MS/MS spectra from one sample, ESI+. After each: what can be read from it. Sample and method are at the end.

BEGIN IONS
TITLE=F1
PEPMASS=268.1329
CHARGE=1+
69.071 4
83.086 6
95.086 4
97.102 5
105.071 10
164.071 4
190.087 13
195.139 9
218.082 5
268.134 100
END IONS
Tentative composition C17H18NO2+. Elutes at 13.7 min.
Peaks: 268.134 C17H18NO2+ precursor | 190.087 C11H12NO2+ | 164.071 C9H10NO2+ | 105.071 C8H9+ | 97.102 C7H13+ | 95.086 C7H11+ | 83.086 C6H11+ | 69.071 C5H9+

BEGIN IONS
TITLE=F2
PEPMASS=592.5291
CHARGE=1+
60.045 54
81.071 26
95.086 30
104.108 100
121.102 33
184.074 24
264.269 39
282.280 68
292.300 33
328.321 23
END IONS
Tentative composition C37H70NO4+. Another ion of the same compound would help confirm this. Elutes at 13.7 min.
Peaks: 328.321 C20H42NO2+ | 292.300 C20H38N+ | 282.280 C18H36NO+ | 264.269 C18H34N+ | 184.074 C9H12O4+• | 121.102 C9H13+ | 95.086 C7H11+ | 81.071 C6H9+

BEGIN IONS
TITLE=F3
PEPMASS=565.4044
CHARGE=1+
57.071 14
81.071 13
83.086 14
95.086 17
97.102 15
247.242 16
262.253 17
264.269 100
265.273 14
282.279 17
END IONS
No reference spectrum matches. Candidate ion formulas, none certain: C28H57N2O9+ 0.08. Fragments with one fitting formula: 97.102 C7H13+, 95.086 C7H11+, 83.086 C6H11+, 81.071 C6H9+, 57.071 C4H9+. Elutes at 13.7 min.

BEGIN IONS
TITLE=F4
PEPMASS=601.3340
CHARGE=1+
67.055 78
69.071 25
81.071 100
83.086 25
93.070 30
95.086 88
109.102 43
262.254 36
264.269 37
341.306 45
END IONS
Likely the lipid LPI 18:0 (C27H53O12P, [M+H]+). Elutes at 13.7 min.
Peaks: 341.306 C21H41O3+ | 109.102 C8H13+ | 95.086 C7H11+ | 93.070 C7H9+ | 83.086 C6H11+ | 81.071 C6H9+ | 69.071 C5H9+ | 67.055 C5H7+

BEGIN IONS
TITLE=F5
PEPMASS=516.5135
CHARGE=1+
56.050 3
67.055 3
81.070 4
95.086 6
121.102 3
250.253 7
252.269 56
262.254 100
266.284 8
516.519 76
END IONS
Likely the lipid Cer 35:1;O2 (C35H69NO3, [M+H-2H2O]+). Elutes at 13.7 min.
Peaks: 516.519 C35H66NO+ precursor | 262.254 C18H32N+ | 252.269 C17H34N+ | 95.086 C7H11+

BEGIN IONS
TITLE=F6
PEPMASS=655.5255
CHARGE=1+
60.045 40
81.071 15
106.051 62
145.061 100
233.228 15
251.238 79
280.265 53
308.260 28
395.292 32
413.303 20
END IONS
C37H71N2O7+; most likely C37H70N2O7 as [M+H]+. No structure assigned. Elutes at 13.7 min.
Peaks: 413.303 C22H41N2O5+ | 395.292 C22H39N2O4+ | 308.260 C19H34NO2+ | 280.265 C18H34NO+ | 251.238 C17H31O+ | 233.228 C17H29+ | 145.061 C5H9N2O3+ | 106.051 C3H8NO3+ | 81.071 C6H9+ | 60.045 C2H6NO+
Ranked candidates for C37H70N2O7 [M+H]+: CC(C)CCCCCCCCCCCC(=O)OC(CCCCCCCCCCCC(C)C)CC(=O)NCC(=O)NC(CO)C(=O)O, p=30% | NAGlySer 15:0/17:0, CCCCCCCCCCCCCCC(=O)OC(CCCCCCCC)CCCCCCCC(=O)NCC(=O)NC(CO)C(=O)O, p=3% | not listed, p=67%

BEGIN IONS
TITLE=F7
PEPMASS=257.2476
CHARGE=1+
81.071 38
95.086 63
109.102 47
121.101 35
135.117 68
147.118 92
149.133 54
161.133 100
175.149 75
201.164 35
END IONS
Tentative composition C16H33O2+. Elutes at 13.7 min.

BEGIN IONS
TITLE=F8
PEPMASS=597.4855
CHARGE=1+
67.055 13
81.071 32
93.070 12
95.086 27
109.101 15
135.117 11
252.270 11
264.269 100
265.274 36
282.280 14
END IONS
The ion is C37H66NaO4+. This scan alone may not settle the call. Elutes at 13.7 min.

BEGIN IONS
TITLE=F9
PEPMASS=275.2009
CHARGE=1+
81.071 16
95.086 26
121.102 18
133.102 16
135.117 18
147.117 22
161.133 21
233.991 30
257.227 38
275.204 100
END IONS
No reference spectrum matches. No formula scored well. Fragments with one fitting formula: 161.133 C12H17+, 147.117 C11H15+, 135.117 C10H15+, 133.102 C10H13+, 121.102 C9H13+, 95.086 C7H11+, 81.071 C6H9+. Elutes at 13.7 min.

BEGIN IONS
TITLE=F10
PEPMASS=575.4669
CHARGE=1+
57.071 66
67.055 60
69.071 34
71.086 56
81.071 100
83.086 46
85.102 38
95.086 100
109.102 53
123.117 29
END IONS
Tentative composition C36H63O5+. Elutes at 13.7 min.
Peaks: 123.117 C9H15+ | 109.102 C8H13+ | 95.086 C7H11+ | 85.102 C6H13+ | 83.086 C6H11+ | 81.071 C6H9+ | 71.086 C5H11+ | 69.071 C5H9+ | 67.055 C5H7+ | 57.071 C4H9+

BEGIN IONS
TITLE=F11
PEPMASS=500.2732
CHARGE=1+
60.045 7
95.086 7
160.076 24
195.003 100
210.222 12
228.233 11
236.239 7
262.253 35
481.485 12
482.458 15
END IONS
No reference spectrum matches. No formula scored well. Fragments with one fitting formula: 95.086 C7H11+, 60.045 C2H6NO+. Elutes at 13.7 min.

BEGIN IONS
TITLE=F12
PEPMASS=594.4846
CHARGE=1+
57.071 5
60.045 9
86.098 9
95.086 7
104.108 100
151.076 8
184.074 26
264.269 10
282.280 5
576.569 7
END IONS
Tentatively the lipid LPC O-24:0 (C32H68NO6P, [M+H]+). Elutes at 13.7 min.
Peaks: 282.280 C18H36NO+ | 264.269 C18H34N+ | 184.074 C5H15NO4P+ | 151.076 C9H11O2+ | 104.108 C5H14NO+ | 95.086 C7H11+ | 86.098 C5H12N+ | 60.045 C2H6NO+ | 57.071 C4H9+

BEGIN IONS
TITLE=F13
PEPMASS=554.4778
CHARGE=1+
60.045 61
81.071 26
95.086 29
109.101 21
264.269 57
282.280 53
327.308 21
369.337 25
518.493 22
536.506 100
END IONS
Tentative composition C33H64NO5+. Another ion of the same compound would help confirm this. Elutes at 13.7 min.
Peaks: 369.337 C23H45O3+ | 282.280 C18H36NO+ | 264.269 C18H34N+ | 109.101 C8H13+ | 95.086 C7H11+ | 81.071 C6H9+ | 60.045 C2H6NO+

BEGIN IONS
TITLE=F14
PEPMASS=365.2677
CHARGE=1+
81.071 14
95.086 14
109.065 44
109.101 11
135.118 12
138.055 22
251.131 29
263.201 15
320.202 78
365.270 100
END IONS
The ion is C22H37O4+. Elutes at 13.8 min.
Peaks: 365.270 C22H37O4+ precursor | 135.118 C10H15+ | 109.101 C8H13+ | 109.065 C7H9O+ | 95.086 C7H11+ | 81.071 C6H9+

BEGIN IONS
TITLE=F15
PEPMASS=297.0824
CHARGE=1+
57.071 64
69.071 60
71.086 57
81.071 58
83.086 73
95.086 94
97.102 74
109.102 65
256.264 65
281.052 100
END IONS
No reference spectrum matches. No formula scored well. Fragments with one fitting formula: 95.086 C7H11+, 83.086 C6H11+, 81.071 C6H9+, 71.086 C5H11+, 69.071 C5H9+, 57.071 C4H9+. Elutes at 13.8 min.

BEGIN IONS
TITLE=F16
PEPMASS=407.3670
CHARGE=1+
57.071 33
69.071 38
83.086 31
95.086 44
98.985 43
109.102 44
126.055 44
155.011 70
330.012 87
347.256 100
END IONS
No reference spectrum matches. No formula scored well. Fragments with one fitting formula: 126.055 C6H8NO2+, 109.102 C8H13+, 95.086 C7H11+, 83.086 C6H11+, 69.071 C5H9+, 57.071 C4H9+. Elutes at 13.8 min.

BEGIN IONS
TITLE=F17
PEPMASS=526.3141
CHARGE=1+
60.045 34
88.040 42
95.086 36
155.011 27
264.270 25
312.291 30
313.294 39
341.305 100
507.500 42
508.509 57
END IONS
Tentatively the lipid LPS 18:0 (C24H48NO9P, [M+H]+). Elutes at 13.8 min.
Peaks: 341.305 C21H41O3+ | 312.291 C19H38NO2+ | 264.270 C18H34N+ | 155.011 C3H8O5P+ | 95.086 C7H11+ | 88.040 C3H6NO2+ | 60.045 C2H6NO+

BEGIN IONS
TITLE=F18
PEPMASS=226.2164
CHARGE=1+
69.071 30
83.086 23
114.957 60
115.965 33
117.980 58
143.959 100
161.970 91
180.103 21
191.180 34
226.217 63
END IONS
Tentative composition C14H28NO+. Some main peaks are unassigned, so the spectrum may be mixed. Elutes at 13.8 min.

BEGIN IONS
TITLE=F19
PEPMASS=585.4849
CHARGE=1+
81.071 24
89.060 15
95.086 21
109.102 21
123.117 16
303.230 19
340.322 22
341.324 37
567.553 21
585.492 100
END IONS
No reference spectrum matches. No formula scored well. Fragments with one fitting formula: 123.117 C9H15+, 109.102 C8H13+, 95.086 C7H11+, 89.060 C4H9O2+, 81.071 C6H9+. Possible markers: 89.060 (polyethylene glycol unit). Elutes at 13.8 min.

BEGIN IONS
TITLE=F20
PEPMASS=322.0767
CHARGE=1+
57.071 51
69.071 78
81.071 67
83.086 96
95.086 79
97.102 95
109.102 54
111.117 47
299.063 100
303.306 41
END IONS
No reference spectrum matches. No formula scored well. Fragments with one fitting formula: 111.117 C8H15+, 109.102 C8H13+, 97.102 C7H13+, 95.086 C7H11+, 83.086 C6H11+, 81.071 C6H9+, 69.071 C5H9+, 57.071 C4H9+. Elutes at 13.8 min.

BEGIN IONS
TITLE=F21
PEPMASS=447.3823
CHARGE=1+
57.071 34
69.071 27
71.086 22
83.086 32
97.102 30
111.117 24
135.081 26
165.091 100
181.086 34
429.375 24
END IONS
Tentative composition C29H51O3+. This scan alone may not settle the call. Elutes at 13.8 min.
Peaks: 429.375 C29H49O2+ | 181.086 C10H13O3+ | 165.091 C10H13O2+ | 135.081 C9H11O+ | 111.117 C8H15+ | 97.102 C7H13+ | 83.086 C6H11+ | 71.086 C5H11+ | 69.071 C5H9+ | 57.071 C4H9+

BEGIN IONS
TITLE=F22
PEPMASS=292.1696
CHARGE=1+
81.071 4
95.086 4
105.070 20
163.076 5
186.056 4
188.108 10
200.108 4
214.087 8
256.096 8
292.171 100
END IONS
Tentative composition C20H22NO+. Elutes at 13.8 min.
Peaks: 292.171 C20H22NO+ precursor | 200.108 C13H14NO+ | 188.108 C12H14NO+ | 105.070 C8H9+ | 95.086 C7H11+ | 81.071 C6H9+

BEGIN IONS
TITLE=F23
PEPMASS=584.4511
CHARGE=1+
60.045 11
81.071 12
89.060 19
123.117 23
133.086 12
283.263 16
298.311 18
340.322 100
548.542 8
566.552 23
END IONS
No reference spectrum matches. Candidate ion formulas, none certain: C33H62NO7+ 0.60. Assuming C33H62NO7+: main product ions: 340.322 C21H42NO2+, 298.311 C19H40NO+, 123.117 C9H15+, 81.071 C6H9+, 60.045 C2H6NO+. Elutes at 13.8 min.

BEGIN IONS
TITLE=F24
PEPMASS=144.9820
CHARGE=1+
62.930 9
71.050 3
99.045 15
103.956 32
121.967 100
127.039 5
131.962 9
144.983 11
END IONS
Likely inorganic or metal-containing ion. Elutes at 13.8 min.

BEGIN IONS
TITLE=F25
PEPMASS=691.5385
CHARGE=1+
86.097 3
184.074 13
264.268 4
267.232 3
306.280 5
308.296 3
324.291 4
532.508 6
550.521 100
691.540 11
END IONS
Tentative composition C37H76N2O7P+. Elutes at 13.8 min.
Peaks: 691.540 C37H76N2O7P+ precursor | 550.521 C35H68NO3+ | 324.291 C20H38NO2+ | 306.280 C20H36NO+ | 184.074 C5H15NO4P+

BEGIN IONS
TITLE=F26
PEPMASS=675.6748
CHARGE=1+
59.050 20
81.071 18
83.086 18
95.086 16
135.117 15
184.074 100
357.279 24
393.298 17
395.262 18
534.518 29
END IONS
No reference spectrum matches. No formula scored well. Fragments with one fitting formula: 135.117 C10H15+, 95.086 C7H11+, 83.086 C6H11+, 81.071 C6H9+, 59.050 C3H7O+. Elutes at 13.8 min.

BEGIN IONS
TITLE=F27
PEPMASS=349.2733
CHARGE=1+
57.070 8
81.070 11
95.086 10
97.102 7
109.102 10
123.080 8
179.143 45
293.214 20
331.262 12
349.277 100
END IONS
Tentative composition C22H37O3+. This scan alone may not settle the call. Elutes at 13.8 min.
Peaks: 349.277 C22H37O3+ precursor | 179.143 C12H19O+ | 123.080 C8H11O+ | 109.102 C8H13+ | 97.102 C7H13+ | 95.086 C7H11+ | 81.070 C6H9+ | 57.070 C4H9+

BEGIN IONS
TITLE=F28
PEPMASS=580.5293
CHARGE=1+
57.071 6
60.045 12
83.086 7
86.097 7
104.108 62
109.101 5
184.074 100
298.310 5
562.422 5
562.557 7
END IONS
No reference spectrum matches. No formula scored well. Fragments with one fitting formula: 104.108 C5H14NO+, 86.097 C5H12N+, 83.086 C6H11+, 60.045 C2H6NO+, 57.071 C4H9+. Possible markers: 104.108 (choline). Elutes at 13.8 min.

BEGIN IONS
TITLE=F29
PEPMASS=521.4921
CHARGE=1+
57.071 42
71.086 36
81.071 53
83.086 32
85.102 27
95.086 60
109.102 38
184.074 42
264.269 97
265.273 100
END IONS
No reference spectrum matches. No formula scored well. Fragments with one fitting formula: 109.102 C8H13+, 95.086 C7H11+, 85.102 C6H13+, 83.086 C6H11+, 81.071 C6H9+, 71.086 C5H11+, 57.071 C4H9+. Elutes at 13.8 min.

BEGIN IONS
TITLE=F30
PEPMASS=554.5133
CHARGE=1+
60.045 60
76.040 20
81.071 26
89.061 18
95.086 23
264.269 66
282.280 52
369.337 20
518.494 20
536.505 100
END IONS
C34H68NO4+; most likely C34H67NO4 as [M+H]+. No structure assigned. Elutes at 13.8 min.
Peaks: 536.505 C34H66NO3+ | 518.494 C34H64NO2+ | 369.337 C23H45O3+ | 282.280 C18H36NO+ | 264.269 C18H34N+ | 95.086 C7H11+ | 81.071 C6H9+ | 76.040 C2H6NO2+ | 60.045 C2H6NO+

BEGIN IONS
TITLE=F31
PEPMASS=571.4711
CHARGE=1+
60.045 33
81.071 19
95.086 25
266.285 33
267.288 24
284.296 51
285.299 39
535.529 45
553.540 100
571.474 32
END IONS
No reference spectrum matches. No formula scored well. Fragments with one fitting formula: 95.086 C7H11+, 81.071 C6H9+, 60.045 C2H6NO+. Elutes at 13.8 min.

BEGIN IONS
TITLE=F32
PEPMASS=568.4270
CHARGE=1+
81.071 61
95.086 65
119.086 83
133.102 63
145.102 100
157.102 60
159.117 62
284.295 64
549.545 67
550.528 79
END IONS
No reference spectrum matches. No formula scored well. Fragments with one fitting formula: 159.117 C12H15+, 157.102 C12H13+, 145.102 C11H13+, 133.102 C10H13+, 119.086 C9H11+, 95.086 C7H11+, 81.071 C6H9+. Elutes at 13.8 min.

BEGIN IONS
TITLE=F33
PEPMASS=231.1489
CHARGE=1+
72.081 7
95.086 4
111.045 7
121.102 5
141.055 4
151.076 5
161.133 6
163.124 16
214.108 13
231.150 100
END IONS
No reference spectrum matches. No formula scored well. Fragments with one fitting formula: 163.124 C10H15N2+, 161.133 C12H17+, 121.102 C9H13+, 95.086 C7H11+, 72.081 C4H10N+. Elutes at 13.8 min.

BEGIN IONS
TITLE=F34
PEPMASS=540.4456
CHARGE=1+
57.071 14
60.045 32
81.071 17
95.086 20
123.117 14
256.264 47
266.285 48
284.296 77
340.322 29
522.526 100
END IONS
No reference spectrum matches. No formula scored well. Fragments with one fitting formula: 123.117 C9H15+, 95.086 C7H11+, 81.071 C6H9+, 60.045 C2H6NO+, 57.071 C4H9+. Elutes at 13.8 min.

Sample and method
Source given for the study: cereal vinegar sediment (food)
Instrument: Q Exactive HF-X
Extract: 80% methanol
Material: cereal vinegar sediment
Method: positive mode, HSS T3, Q Exactive HF-X
Title: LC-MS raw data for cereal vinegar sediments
